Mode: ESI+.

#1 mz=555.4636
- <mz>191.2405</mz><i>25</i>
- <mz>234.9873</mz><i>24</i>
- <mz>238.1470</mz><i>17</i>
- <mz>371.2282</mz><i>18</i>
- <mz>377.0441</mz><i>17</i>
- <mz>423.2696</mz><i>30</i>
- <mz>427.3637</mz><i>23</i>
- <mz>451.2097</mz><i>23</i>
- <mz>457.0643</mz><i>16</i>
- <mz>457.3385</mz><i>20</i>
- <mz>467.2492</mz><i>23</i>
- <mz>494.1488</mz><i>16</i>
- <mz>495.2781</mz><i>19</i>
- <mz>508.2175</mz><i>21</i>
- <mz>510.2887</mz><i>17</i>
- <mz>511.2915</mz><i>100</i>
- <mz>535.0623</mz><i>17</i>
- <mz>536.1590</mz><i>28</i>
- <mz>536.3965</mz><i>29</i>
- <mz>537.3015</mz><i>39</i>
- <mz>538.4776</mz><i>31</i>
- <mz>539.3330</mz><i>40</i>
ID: Tentative composition C33H63O6+. Some main peaks are unassigned, so the spectrum may be mixed. Observed at 734 s.

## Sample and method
Organism or sample type: Fungi
Acquired on: amaZon X
Preparation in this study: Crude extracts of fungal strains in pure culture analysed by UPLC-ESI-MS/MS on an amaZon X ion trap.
Material: crude extract of pure fungal culture
Setting: root endosphere isolate
Method: UPLC-ESI-MS/MS, amaZon X
Project: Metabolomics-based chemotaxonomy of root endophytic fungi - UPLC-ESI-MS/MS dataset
Tags: Endophytes, Fungi
MassIVE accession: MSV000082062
